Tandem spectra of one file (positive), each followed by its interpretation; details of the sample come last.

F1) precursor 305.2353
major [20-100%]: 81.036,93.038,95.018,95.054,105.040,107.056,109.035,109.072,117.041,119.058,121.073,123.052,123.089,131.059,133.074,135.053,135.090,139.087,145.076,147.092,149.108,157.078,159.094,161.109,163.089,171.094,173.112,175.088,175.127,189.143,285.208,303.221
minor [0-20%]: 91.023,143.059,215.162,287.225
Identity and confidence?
Precursor loses H2O to 287.225. By mass alone: 149.108 C9H13N2+, 147.092 C9H11N2+, 145.076 C9H9N2+, 139.087 C7H11N2O+. No formula scored well. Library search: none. Retention 6.1 min.

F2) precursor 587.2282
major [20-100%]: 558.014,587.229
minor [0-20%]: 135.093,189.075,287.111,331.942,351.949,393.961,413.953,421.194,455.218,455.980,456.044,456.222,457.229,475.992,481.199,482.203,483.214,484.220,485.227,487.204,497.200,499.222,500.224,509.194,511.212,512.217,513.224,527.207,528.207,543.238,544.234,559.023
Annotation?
Precursor loses CO2 to 543.238, C2H4O2 to 527.207. No formula scored well. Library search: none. Retention 6.5 min.

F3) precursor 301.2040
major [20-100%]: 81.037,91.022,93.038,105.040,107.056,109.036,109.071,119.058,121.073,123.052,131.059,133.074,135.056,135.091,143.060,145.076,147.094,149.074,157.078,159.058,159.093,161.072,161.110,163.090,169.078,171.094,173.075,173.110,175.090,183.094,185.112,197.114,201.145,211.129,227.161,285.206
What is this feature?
By mass alone: 145.076 C9H9N2+, 143.060 C9H7N2+. No formula scored well. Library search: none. Retention 6.2 min.

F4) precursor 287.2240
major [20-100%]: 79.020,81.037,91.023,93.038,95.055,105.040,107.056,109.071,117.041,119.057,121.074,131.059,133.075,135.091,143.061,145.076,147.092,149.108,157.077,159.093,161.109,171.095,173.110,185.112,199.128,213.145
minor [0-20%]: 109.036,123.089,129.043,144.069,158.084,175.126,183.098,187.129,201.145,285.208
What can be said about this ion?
By mass alone: 149.108 C9H13N2+, 147.092 C9H11N2+, 145.076 C9H9N2+, 143.061 C9H7N2+. No formula scored well. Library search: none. Retention 5.3 min.

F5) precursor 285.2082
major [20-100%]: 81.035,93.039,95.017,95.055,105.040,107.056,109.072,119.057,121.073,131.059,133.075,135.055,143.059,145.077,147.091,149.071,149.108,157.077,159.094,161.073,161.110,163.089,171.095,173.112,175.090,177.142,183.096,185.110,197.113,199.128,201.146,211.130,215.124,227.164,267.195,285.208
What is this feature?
By mass alone: 149.108 C9H13N2+, 147.091 C9H11N2+. No formula scored well. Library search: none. Retention 6.4 min.

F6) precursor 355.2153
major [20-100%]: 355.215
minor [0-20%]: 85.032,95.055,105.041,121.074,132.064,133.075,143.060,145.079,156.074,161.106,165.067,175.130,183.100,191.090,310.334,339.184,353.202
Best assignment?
Ion formula probably C23H28N2Na+. This scan alone may not settle the call. Retention 6.3 min.

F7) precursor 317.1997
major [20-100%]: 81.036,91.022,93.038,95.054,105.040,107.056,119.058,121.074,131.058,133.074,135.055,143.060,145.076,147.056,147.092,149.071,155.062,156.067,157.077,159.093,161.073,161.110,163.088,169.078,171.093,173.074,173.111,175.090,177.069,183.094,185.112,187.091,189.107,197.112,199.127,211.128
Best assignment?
By mass alone: 147.092 C9H11N2+, 145.076 C9H9N2+, 143.060 C9H7N2+. No formula scored well. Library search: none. Retention 6.3 min.

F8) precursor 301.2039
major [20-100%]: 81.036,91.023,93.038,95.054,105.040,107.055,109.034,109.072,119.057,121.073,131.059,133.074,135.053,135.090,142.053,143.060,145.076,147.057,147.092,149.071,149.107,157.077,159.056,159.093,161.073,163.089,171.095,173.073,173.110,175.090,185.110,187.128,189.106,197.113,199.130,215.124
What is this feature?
By mass alone: 149.107 C9H13N2+, 147.092 C9H11N2+, 145.076 C9H9N2+, 143.060 C9H7N2+. No formula scored well. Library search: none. Retention 6.5 min.

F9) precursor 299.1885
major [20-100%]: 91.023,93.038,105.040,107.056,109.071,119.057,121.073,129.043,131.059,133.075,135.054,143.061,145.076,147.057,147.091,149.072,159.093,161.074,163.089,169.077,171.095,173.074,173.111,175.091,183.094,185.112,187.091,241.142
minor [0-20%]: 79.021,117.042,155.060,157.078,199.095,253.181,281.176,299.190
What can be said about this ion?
Precursor loses CH2O2 to 253.181. By mass alone: 145.076 C9H9N2+, 143.061 C9H7N2+. No formula scored well. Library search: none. Retention 5.7 min.

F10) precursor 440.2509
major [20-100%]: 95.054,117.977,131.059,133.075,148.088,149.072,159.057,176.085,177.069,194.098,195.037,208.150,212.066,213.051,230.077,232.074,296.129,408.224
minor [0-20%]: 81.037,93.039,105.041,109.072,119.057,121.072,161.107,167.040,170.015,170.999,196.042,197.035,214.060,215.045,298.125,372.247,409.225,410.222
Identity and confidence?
Precursor loses CH4O to 408.224. By mass alone: 161.107 C10H13N2+. No formula scored well. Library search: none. Retention 6.4 min.

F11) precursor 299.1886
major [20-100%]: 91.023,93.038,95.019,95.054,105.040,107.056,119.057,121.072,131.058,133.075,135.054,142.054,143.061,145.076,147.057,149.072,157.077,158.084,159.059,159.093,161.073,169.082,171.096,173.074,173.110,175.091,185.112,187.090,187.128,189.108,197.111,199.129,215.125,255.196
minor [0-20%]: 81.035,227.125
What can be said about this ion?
By mass alone: 143.061 C9H7N2+. No formula scored well. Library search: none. Retention 6.5 min.

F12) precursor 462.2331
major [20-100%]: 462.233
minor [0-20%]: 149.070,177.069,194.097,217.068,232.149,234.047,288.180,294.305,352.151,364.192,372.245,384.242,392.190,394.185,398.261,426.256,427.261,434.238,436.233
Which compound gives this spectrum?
Precursor loses CO to 434.238, HCl to 426.256. No formula scored well. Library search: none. Retention 6.3 min.

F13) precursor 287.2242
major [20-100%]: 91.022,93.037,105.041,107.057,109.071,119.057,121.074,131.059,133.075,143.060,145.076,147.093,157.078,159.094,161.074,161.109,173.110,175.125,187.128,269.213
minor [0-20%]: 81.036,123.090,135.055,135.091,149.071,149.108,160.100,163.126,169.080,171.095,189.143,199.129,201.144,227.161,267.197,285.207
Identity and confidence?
Precursor loses H2O to 269.213. By mass alone: 145.076 C9H9N2+, 143.060 C9H7N2+, 135.091 C8H11N2+. No formula scored well. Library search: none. Retention 6.1 min.

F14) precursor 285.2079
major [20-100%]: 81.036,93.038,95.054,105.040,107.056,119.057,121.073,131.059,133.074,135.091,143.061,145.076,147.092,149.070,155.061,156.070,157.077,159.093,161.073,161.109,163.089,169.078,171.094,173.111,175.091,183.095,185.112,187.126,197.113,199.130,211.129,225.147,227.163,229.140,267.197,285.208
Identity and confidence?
Precursor loses H2O to 267.197. By mass alone: 155.061 C10H7N2+, 147.092 C9H11N2+, 145.076 C9H9N2+, 143.061 C9H7N2+. No formula scored well. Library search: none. Retention 5.6 min.

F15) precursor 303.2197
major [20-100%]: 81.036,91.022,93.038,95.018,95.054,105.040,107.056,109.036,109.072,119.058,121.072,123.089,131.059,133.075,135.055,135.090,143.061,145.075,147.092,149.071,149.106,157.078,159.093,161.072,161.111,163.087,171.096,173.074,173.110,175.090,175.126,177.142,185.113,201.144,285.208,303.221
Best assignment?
Precursor loses H2O to 285.208. No formula scored well. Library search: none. Retention 6.0 min.

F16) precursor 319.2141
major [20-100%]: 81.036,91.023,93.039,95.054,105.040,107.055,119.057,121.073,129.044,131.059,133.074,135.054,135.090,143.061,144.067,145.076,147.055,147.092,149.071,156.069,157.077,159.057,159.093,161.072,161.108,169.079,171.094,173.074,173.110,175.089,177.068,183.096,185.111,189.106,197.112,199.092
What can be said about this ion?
By mass alone: 161.108 C10H13N2+, 147.092 C9H11N2+, 145.076 C9H9N2+, 143.061 C9H7N2+. No formula scored well. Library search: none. Retention 6.6 min.

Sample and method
Species: Sarcophyton trocheliophorum
Acquired on: maXis
Setting: Short Drop-Off, outer slope
Method: C18 reverse phase, ESI positive, maXis
Extract: dichloromethane-methanol (1:1)
Latitude and longitude as deposited: 7.26 N, 134.52 E
Material: soft coral crude extract
Study: Sarcophyton coral samples from Palau
